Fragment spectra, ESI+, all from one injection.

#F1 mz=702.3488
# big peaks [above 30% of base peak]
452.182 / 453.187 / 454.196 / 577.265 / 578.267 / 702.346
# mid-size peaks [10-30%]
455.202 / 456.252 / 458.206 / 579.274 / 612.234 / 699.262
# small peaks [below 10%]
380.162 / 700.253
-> No annotation. Retention 4.5 min.

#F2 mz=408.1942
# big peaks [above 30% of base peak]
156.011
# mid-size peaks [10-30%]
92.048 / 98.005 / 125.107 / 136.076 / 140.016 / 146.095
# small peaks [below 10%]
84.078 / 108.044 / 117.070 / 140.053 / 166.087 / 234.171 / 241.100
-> C20H30N3O4S+; most likely C20H29N3O4S as [M+H]+. No structure assigned. Likely class: Benzene and substituted derivatives. (p = 0.79). Retention 4.6 min.
Structure candidates for C20H29N3O4S [M+H]+, most likely first: CC(C)CN(CC(O)C(N)C(O)c1ccccc1)S(=O)(=O)c1ccc(N)cc1 (in silico) (6%); CC(C)(O)CN(CC(O)C(N)Cc1ccccc1)S(=O)(=O)c1ccc(N)cc1 (6%); CC(C)CN(CC(O)C(N)Cc1cccc(O)c1)S(=O)(=O)c1ccc(N)cc1 (in silico) (5%); CC(C)CN(CC(O)C(N)Cc1ccccc1O)S(=O)(=O)c1ccc(N)cc1 (in silico) (4%); other (79%)

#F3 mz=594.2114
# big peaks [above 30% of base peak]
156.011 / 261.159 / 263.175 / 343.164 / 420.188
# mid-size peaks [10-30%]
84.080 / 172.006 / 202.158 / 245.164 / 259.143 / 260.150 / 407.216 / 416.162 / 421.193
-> Low-mass fragments fit 84.080 C5H10N+. Retention 4.4 min.

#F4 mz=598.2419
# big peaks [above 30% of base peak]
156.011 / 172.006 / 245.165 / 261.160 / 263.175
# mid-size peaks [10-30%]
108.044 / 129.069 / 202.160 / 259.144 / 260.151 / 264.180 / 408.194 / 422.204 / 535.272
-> Low-mass fragments fit 129.069 C10H9+, 108.044 C6H6NO+. Retention 4.2 min.

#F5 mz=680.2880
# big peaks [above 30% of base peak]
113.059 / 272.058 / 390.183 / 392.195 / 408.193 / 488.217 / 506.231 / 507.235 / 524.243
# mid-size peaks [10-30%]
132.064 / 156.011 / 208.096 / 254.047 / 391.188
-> Low-mass fragments fit 132.064 C5H10NO3+, 113.059 C6H9O2+. Retention 4.2 min.

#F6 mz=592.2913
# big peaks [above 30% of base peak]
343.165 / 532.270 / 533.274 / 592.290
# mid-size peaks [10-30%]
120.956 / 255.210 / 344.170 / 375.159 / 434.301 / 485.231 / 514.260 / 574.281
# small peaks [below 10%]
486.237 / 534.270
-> Losses from the precursor: H2O to 574.281, C2H4O2 to 532.270. Main product ions: 574.281 C29H45NNaO7S+, 255.210 C19H27+. C29H47NNaO8S+; most likely C29H47NO8S as [M+Na]+. No structure assigned. (p = 0.83). Retention 4.3 min.

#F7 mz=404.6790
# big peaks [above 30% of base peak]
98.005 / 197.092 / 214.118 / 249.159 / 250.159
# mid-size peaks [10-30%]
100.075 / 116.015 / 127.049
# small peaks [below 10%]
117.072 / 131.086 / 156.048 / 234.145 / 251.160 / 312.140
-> Low-mass fragments fit 131.086 C10H11+, 127.049 C5H7N2O2+. Retention 4.4 min.

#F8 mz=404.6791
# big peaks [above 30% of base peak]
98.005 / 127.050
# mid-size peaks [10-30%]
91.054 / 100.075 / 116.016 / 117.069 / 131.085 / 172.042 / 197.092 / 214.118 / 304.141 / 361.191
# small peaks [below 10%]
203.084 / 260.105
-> Low-mass fragments fit 131.085 C10H11+, 127.050 C5H7N2O2+, 117.069 C9H9+, 91.054 C7H7+. Retention 4.5 min.

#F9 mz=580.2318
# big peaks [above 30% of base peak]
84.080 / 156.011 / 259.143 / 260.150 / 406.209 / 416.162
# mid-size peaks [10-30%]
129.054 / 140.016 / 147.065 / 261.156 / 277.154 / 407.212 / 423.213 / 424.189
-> Ion formula probably C27H38N3O9S+. (p = 0.55). Retention 4.3 min.
Structure candidates for C27H37N3O9S [M+H]+, most likely first: CC(C)(O)CN(CC(O)C(Cc1ccccc1)NC(=O)OC1COC2OCC(O)C12)S(=O)(=O)c1ccc(N)cc1 (in silico) (15%); other (85%)

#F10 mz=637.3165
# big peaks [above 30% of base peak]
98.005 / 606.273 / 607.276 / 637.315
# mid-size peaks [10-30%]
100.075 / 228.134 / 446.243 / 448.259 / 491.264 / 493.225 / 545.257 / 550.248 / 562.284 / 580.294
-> Losses from the precursor: CH5N to 606.273, C2H5NO2 to 562.284. Assigned ions: 606.273 C32H40N5O5S+, 98.005 C4H4NS+. [M+H]+ of C33H44N6O5S, probably CNC(=O)NC(CCN1CCOCC1)C(=O)NC(CCC(Cc1ccccc1)NC(=O)OCc1cncs1)Cc1ccccc1. Likely class: Carboxylic acids and derivatives. (p = 0.79). Retention 4.4 min.
Structure candidates for C33H44N6O5S [M+H]+, most likely first: CNC(=O)NC(CCN1CCOCC1)C(=O)NC(CCC(Cc1ccccc1)NC(=O)OCc1cncs1)Cc1ccccc1 (79%); other (21%)

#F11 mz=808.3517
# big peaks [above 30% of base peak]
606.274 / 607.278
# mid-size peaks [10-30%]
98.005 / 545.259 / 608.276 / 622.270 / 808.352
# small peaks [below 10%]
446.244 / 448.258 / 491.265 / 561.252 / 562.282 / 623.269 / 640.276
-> C40H54N7O7S2+; most likely C40H53N7O7S2 as [M+H]+. No structure assigned. Likely class: Carboxylic acids and derivatives. (p = 0.84). Retention 4.5 min.
Structure candidates for C40H53N7O7S2 [M+H]+, most likely first: CN(Cc1csc(C(C)(C)OO)n1)C(=O)NC(CCN1CCOCC1)C(=O)NC(CCC(Cc1ccccc1)NC(=O)OCc1cncs1)Cc1ccccc1 (in silico) (8%); CN(Cc1csc(C(C)(O)CO)n1)C(=O)NC(CCN1CCOCC1)C(=O)NC(CCC(Cc1ccccc1)NC(=O)OCc1cncs1)Cc1ccccc1 (in silico) (7%); other (85%)

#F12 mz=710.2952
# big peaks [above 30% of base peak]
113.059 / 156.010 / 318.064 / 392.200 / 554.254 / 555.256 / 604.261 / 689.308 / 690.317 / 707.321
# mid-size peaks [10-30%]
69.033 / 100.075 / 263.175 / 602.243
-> Low-mass fragments fit 113.059 C6H9O2+. Retention 4.4 min.

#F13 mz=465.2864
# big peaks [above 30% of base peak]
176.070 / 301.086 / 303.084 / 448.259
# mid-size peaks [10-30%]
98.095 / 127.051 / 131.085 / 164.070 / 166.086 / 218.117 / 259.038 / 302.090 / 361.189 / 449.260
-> Losses from the precursor: NH3 to 448.259. Ion formula probably C27H37N4O3+. This scan alone may not settle the call. Retention 4.2 min.

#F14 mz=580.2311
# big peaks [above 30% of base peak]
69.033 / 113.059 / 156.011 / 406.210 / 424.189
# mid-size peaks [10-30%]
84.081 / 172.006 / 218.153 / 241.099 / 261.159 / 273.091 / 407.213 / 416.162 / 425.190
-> Ion formula probably C27H38N3O9S+. (p = 0.55). Retention 4.2 min.
Structure candidates for C27H37N3O9S [M+H]+, most likely first: CC(C)(O)CN(CC(O)C(Cc1ccccc1)NC(=O)OC1COC2OCC(O)C12)S(=O)(=O)c1ccc(N)cc1 (in silico) (15%); other (85%)

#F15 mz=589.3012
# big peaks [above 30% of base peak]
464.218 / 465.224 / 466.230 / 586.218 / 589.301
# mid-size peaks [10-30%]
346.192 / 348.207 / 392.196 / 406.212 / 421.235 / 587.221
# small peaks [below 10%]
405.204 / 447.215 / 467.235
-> C33H41N4O6+; most likely C33H40N4O6 as [M+H]+. No structure assigned. Likely class: Tetrapyrroles and derivatives. (p = 0.86). Retention 4.6 min.
Structure candidates for C33H40N4O6 [M+H]+, most likely first: CC=C1C(=CC2=NC(=Cc3[nH]c(CC4NC(=O)C(CC)=C4C)c(C)c3CCC(=O)O)C(CCC(=O)O)=C2C)NC(=O)C1C (in silico) (13%); other (87%)

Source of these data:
Organism: Homo sapiens
Acquired on: maXis
Study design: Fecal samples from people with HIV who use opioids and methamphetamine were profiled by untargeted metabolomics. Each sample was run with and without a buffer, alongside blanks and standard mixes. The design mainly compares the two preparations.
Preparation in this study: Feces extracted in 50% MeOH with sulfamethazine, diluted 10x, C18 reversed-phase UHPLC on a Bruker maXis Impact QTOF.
This injection: method: C18 RP-UHPLC, Bruker maXis Impact; clinical group: HIV infection with opioid and methamphetamine addiction; material: feces; extract: 50% methanol; treatment: no buffer
Data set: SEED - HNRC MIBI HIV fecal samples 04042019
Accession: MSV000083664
